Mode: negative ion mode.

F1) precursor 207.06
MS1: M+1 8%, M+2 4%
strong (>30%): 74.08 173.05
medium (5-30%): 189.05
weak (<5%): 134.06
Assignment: Ion formula probably C10H11N2OS-. May be an in-source fragment. It comes off at 46.8 min. Collision energy 35.

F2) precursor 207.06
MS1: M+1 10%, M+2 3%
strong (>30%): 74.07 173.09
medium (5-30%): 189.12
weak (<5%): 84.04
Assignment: Ion formula probably C10H11N2OS-. May be an in-source fragment. It comes off at 46.8 min. Collision energy 35.

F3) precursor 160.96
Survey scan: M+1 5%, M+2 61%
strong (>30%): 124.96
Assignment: Ion formula probably C6H3Cl2O-. This scan alone may not settle the call. It comes off at 46.9 min. Collision energy 35.

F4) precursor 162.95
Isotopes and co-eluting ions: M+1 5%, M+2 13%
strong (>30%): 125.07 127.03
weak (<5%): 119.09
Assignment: Ion formula probably C6H3Cl2O-. What was isolated is the M+2 isotope of that ion. It comes off at 46.9 min. Collision energy 35.

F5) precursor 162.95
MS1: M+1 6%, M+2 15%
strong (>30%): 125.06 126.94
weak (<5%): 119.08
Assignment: Ion formula probably C6H3Cl2O-. What was isolated is the M+2 isotope of that ion. It comes off at 47.0 min. Collision energy 35.

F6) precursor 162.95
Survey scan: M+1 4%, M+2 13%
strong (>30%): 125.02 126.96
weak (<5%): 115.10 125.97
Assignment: Ion formula probably C6H3Cl2O-. What was isolated is the M+2 isotope of that ion. It comes off at 47.1 min. Collision energy 35.

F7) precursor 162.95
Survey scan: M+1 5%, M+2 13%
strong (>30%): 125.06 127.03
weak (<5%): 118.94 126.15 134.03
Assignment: Ion formula probably C6H3Cl2O-. What was isolated is the M+2 isotope of that ion. It comes off at 47.2 min. Collision energy 35.

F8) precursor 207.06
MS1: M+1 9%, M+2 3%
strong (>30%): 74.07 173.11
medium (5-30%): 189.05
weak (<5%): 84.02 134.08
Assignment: Ion formula probably C10H11N2OS-. May be an in-source fragment. It comes off at 47.3 min. Collision energy 35.

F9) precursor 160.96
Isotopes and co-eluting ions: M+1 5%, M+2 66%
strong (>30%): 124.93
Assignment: Ion formula probably C6H3Cl2O-. This scan alone may not settle the call. It comes off at 47.3 min. Collision energy 35.

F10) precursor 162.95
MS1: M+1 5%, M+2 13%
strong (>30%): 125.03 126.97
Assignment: Ion formula probably C6H3Cl2O-. What was isolated is the M+2 isotope of that ion. It comes off at 47.3 min. Collision energy 35.

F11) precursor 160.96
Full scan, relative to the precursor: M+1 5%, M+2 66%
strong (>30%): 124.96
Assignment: Ion formula probably C6H3Cl2O-. This scan alone may not settle the call. It comes off at 47.3 min. Collision energy 35.

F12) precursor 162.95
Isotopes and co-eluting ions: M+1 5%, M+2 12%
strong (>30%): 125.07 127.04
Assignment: Ion formula probably C6H3Cl2O-. What was isolated is the M+2 isotope of that ion. It comes off at 47.4 min. Collision energy 35.

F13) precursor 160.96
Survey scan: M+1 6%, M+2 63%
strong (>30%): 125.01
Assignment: Ion formula probably C6H3Cl2O-. This scan alone may not settle the call. It comes off at 47.5 min. Collision energy 35.

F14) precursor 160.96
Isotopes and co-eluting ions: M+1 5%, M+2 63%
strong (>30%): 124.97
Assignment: Ion formula probably C6H3Cl2O-. This scan alone may not settle the call. It comes off at 47.5 min. Collision energy 35.

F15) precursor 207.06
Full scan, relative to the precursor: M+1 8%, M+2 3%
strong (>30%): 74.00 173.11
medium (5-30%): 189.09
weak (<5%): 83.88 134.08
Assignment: Ion formula probably C10H11N2OS-. May be an in-source fragment. It comes off at 47.5 min. Collision energy 35.

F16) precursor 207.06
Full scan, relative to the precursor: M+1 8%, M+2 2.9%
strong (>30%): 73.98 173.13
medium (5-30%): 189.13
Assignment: Ion formula probably C10H11N2OS-. May be an in-source fragment. It comes off at 47.5 min. Collision energy 35.

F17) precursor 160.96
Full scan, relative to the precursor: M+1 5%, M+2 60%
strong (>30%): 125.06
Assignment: Ion formula probably C6H3Cl2O-. May be an in-source fragment. It comes off at 47.6 min. Collision energy 35.

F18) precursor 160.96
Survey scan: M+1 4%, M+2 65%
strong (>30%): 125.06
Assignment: Ion formula probably C6H3Cl2O-. May be an in-source fragment. It comes off at 47.6 min. Collision energy 35.

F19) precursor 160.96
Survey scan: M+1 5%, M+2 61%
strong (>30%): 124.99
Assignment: Ion formula probably C6H3Cl2O-. May be an in-source fragment. It comes off at 47.6 min. Collision energy 35.

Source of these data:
Listed for the study as a whole: Jatropha curcas, blank sample
MS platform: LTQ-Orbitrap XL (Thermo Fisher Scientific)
Run details: isolate: KDRI2022_SE15_JC0001; organism: Jatropha curcas; dev stage: stage 1 (female flower-buds); tissue: fruit
Title: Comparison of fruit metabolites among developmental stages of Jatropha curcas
